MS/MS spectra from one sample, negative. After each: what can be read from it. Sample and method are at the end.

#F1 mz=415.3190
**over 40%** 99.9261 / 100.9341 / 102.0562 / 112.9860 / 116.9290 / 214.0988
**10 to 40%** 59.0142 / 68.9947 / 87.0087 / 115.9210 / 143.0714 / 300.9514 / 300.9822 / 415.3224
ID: By mass alone: 143.0714 C7H11O3-, 102.0562 C4H8NO2-, 87.0087 C3H3O3-, 59.0142 C2H3O2-. The spectrum may be mixed. RT 213 s. CE 28.

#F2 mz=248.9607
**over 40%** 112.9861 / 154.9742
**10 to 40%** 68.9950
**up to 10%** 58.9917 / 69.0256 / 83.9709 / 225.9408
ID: Likely inorganic or metal-containing ion. Estimated probability 0.80. RT 225 s. CE 28.

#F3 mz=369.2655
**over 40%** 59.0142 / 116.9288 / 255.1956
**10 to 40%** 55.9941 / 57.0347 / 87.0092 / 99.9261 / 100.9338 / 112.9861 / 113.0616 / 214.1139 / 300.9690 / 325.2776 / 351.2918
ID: Tentative composition C21H37O5-. A better scan would help confirm this. The spectrum may be mixed. RT 224 s. CE 28.

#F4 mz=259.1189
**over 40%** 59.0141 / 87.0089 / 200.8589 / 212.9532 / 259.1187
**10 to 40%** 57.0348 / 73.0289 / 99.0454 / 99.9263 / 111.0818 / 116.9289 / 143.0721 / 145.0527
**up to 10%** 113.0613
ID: Composition C12H19O6-; not identified further. A better scan would help confirm this. Estimated probability 0.94. RT 221 s. CE 28.
Peak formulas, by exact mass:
  57.0348 C3H5O-
  59.0141 C2H3O2-
  73.0289 C3H5O2-
  87.0089 C3H3O3-
  99.0454 C5H7O2-
  111.0818 C7H11O-
  113.0613 C6H9O2-
  143.0721 C7H11O3-
  259.1187 C12H19O6- (precursor)

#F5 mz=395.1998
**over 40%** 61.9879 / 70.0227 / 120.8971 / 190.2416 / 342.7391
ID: Tentative composition C22H32ClO4-. This ion alone may not settle the call. RT 220 s. CE 28.

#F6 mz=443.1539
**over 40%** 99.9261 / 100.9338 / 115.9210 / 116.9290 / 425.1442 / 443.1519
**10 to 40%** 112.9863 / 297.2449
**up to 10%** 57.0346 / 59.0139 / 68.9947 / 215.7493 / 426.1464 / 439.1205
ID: Tentative composition C18H26F3O9-. This ion alone may not settle the call. Some main peaks are unassigned, so the spectrum may be mixed. RT 221 s. CE 28.

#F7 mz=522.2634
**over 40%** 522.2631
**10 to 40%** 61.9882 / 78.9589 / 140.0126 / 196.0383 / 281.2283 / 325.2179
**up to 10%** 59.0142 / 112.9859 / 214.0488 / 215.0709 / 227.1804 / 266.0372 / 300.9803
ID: Tentative composition C27H41NO7P-. Estimated probability 0.83. RT 216 s. CE 28.
Peak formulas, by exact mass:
  59.0142 C2H3O2-
  78.9589 O3P-
  140.0126 C2H7NO4P-
  196.0383 C5H11NO5P-
  214.0488 C5H13NO6P-
  215.0709 C13H11O3-
  227.1804 C17H23-
  281.2283 C21H29-
  325.2179 C22H29O2-
  522.2631 C27H41NO7P- (precursor)

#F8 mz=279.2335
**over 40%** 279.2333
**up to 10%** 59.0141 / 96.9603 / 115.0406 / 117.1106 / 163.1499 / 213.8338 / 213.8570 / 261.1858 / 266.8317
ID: Tentative composition C18H31O2-. RT 213 s. CE 28.

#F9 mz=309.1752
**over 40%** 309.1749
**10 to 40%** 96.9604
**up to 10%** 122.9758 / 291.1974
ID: C14H29O5S-; most likely C14H30O5S as [M-H]-. No structure assigned. Estimated probability 0.76. RT 211 s. CE 28.
Peak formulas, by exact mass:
  96.9604 HO4S-
  122.9758 C2H3O4S-
  309.1749 C14H29O5S- (precursor)

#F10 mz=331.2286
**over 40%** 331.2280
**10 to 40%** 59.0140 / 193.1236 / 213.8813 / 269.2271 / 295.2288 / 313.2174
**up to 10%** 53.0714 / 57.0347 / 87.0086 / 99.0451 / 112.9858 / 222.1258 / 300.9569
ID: A weak lead: FA 21:5;O, C21H32O3, [M-H]-. Estimated probability 0.70. The spectrum may be mixed. RT 233 s. CE 28.
Peak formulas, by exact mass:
  57.0347 C3H5O-
  59.0140 C2H3O2-
  87.0086 C3H3O3-
  99.0451 C5H7O2-
  193.1236 C12H17O2-
  222.1258 C13H18O3-•
  269.2271 C20H29- loss of CH2O3
  313.2174 C21H29O2- loss of H2O
  331.2280 C21H31O3- (precursor)

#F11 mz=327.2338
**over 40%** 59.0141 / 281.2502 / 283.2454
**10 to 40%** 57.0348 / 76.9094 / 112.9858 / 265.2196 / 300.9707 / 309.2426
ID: Tentative composition C22H31O2-. A better scan would help confirm this. The spectrum may be mixed. RT 211 s. CE 28.

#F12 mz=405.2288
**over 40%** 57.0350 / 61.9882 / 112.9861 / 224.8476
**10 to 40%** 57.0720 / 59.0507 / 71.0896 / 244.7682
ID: Tentative composition C23H33O6-. This ion alone may not settle the call. Some main peaks are unassigned, so the spectrum may be mixed. RT 223 s. CE 28.

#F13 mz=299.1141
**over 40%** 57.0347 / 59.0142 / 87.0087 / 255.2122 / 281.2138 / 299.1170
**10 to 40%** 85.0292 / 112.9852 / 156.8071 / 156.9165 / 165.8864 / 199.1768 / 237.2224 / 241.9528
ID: Composition C14H19O7-; not identified further. The spectrum may be mixed. RT 232 s. CE 28.

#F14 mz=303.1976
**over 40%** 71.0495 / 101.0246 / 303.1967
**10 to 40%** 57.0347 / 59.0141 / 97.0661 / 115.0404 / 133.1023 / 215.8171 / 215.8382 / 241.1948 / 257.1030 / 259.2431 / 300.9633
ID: Tentative composition C19H27O3-. Estimated probability 0.88. The spectrum may be mixed. RT 217 s. CE 28.
Peak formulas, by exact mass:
  57.0347 C3H5O-
  59.0141 C2H3O2-
  71.0495 C4H7O-
  97.0661 C6H9O-
  101.0246 C4H5O3-
  115.0404 C5H7O3-
  133.1023 C10H13-
  303.1967 C19H27O3- (precursor)

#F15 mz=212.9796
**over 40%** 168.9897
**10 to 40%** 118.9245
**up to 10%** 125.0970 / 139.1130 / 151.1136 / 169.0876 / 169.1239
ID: Likely PFBA, O=C(O)C(F)(F)C(F)(F)C(F)(F)F or a close isomer (C4HF7O2, [M-H]-). Likely class: Alkyl halides. Estimated probability 0.84. RT 219 s. CE 28.
Peak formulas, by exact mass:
  168.9897 C3F7- loss of CO2
Ranked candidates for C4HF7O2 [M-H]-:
  48% PFBA, O=C(O)C(F)(F)C(F)(F)C(F)(F)F
  52% other

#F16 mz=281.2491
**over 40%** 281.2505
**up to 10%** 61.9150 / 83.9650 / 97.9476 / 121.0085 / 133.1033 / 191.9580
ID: Composition C18H33O2-; not identified further. RT 230 s. CE 28.

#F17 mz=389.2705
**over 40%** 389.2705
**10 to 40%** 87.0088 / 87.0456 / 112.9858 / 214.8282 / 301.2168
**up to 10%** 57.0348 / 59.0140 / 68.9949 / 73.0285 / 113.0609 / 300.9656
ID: Tentative composition C24H37O4-. Estimated probability 0.58. RT 214 s. CE 28.
Peak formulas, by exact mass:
  57.0348 C3H5O-
  59.0140 C2H3O2-
  87.0088 C3H3O3-
  87.0456 C4H7O2-
  113.0609 C6H9O2-
  301.2168 C20H29O2- loss of C4H8O2
  389.2705 C24H37O4- (precursor)
Ranked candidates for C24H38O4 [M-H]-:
  4% CC(C)C1=CC2=CCC3C(C)(C(=O)OCCOCCO)CCCC3(C)C2CC1
  4% CCCC(=O)OC1CCC(C)(C(=O)O)C2CCC34CC(C)C(CCC3C12C)C4
  4% CC(=CCOC(=O)C(C)C)CCC1C(C(=O)O)=CCC2C(C)(C)CCCC12C
  88% other

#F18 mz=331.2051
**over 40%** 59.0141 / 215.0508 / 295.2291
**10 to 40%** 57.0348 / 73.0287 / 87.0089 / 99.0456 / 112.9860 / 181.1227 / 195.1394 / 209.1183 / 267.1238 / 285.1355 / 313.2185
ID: A weak lead: FA 18:2;O, C18H32O3, [M+Cl]-. This ion alone may not settle the call. Estimated probability 0.54. RT 228 s. CE 28.
Peak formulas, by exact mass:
  57.0348 C3H5O-
  59.0141 C2H3O2-
  73.0287 C3H5O2-
  87.0089 C3H3O3-
  99.0456 C5H7O2-
  181.1227 C11H17O2-
  195.1394 C12H19O2-
  295.2291 C18H31O3- loss of HCl

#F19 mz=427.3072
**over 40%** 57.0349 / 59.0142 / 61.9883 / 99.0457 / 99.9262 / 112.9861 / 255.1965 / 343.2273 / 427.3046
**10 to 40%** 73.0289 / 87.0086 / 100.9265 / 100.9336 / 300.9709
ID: Tentative composition C24H43O6-. This ion alone may not settle the call. The spectrum may be mixed. RT 218 s. CE 28.

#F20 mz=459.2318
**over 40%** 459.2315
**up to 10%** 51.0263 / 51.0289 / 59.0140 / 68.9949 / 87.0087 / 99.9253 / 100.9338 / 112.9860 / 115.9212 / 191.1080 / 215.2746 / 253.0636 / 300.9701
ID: By mass alone: 87.0087 C3H3O3-, 59.0140 C2H3O2-. RT 217 s. CE 28.

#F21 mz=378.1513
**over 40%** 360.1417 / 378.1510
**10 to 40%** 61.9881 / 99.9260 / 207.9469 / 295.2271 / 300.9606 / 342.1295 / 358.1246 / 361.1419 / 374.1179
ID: Mass differences fit H2O to 360.1417, 2 H2O to 342.1295. RT 227 s. CE 28.

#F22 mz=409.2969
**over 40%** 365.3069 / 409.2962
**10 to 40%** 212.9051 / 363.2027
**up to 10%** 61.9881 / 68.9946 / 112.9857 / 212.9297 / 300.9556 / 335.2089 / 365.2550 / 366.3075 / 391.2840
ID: Tentative composition C24H41O5-. A better scan would help confirm this. Estimated probability 0.90. RT 226 s. CE 28.
Peak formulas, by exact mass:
  365.3069 C23H41O3- loss of CO2
  409.2962 C24H41O5- (precursor)
Ranked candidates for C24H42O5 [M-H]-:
  9% CC(C(=O)O)C1CCC(C)(CCC2(C)C(C)CCC3C(C)(C)CCCC32O)OO1
  3% CC(C(=O)O)C1CCC(C)(CCC2(O)C(C)CCC3C(C)(C)CCCC32C)OO1
  3% CC(C(=O)O)C1CCC(C)(CCC2(C)C(C)CCC3(O)C2CCCC3(C)C)OO1
  85% other

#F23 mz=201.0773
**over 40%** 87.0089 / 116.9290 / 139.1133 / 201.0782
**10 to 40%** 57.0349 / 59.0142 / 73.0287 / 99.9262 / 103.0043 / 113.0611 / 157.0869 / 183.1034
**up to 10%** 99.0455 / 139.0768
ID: Tentative composition C9H13O5-. This spectrum alone may not be enough to confirm it. Estimated probability 0.71. The spectrum may be mixed. RT 215 s. CE 28.
Peak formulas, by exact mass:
  57.0349 C3H5O-
  59.0142 C2H3O2-
  73.0287 C3H5O2-
  87.0089 C3H3O3-
  99.0455 C5H7O2-
  103.0043 C3H3O4- loss of C6H10O
  113.0611 C6H9O2- loss of C3H4O3
  139.0768 C8H11O2- loss of CH2O3
  157.0869 C8H13O3- loss of CO2
  201.0782 C9H13O5- (precursor)

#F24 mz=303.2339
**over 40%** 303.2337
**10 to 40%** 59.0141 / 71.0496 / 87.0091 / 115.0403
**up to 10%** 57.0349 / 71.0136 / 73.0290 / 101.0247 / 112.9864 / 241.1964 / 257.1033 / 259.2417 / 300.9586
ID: Tentative composition C20H31O2-. A better scan would help confirm this. The spectrum may be mixed. RT 223 s. CE 28.

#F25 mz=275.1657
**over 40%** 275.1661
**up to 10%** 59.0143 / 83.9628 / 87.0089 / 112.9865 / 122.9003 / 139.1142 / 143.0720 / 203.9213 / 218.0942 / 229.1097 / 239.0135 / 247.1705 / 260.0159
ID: Composition C17H23O3-; not identified further. A better scan would help confirm this. Estimated probability 0.95. RT 217 s. CE 28.
Peak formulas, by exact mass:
  59.0143 C2H3O2-
  87.0089 C3H3O3-
  143.0720 C7H11O3-
  218.0942 C13H14O3-•
  247.1705 C16H23O2- loss of CO
  275.1661 C17H23O3- (precursor)

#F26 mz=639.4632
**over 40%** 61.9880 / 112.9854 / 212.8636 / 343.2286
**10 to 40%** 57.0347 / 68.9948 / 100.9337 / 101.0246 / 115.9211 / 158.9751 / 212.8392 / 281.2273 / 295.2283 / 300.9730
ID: Tentative composition C40H63O6-. This ion alone may not settle the call. Some main peaks are unassigned, so the spectrum may be mixed. RT 230 s. CE 28.

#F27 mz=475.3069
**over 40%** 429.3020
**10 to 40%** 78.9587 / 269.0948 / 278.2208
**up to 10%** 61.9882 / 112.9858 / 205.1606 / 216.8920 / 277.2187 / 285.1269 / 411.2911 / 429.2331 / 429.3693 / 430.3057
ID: Tentative composition C28H43O6-. Estimated probability 0.88. RT 220 s. CE 28.
Peak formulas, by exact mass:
  205.1606 C14H21O-
  411.2911 C27H39O3- loss of CH2O2 + H2O
  429.3020 C27H41O4- loss of CH2O2

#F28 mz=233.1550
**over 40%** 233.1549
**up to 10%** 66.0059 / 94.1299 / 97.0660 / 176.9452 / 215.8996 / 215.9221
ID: Tentative composition C15H21O2-. RT 212 s. CE 28.

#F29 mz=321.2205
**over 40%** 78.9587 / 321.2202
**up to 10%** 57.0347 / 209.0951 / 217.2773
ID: Tentatively Bis(2-ethylhexyl) phosphate, CCCCC(CC)COP(=O)(O)OCC(CC)CCCC or a related isomer (C16H35O4P, [M-H]-). Estimated probability 0.62. RT 214 s. CE 28.
Peak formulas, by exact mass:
  57.0347 C3H5O-
  78.9587 O3P-
  209.0951 C8H18O4P-
  321.2202 C16H34O4P- (precursor)
Ranked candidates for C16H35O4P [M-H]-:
  41% Bis(2-ethylhexyl) phosphate, CCCCC(CC)COP(=O)(O)OCC(CC)CCCC
  17% hexadecyl dihydrogen phosphate, CCCCCCCCCCCCCCCCOP(=O)(O)O
  9% dioctyl hydrogen phosphate, CCCCCCCCOP(=O)(O)OCCCCCCCC
  33% other

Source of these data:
Sample origin: Mus musculus
Mass spectrometer: Thermo Q Exactive HF hybrid Orbitrap
Medium: standard chow diet
Material: liver
Project: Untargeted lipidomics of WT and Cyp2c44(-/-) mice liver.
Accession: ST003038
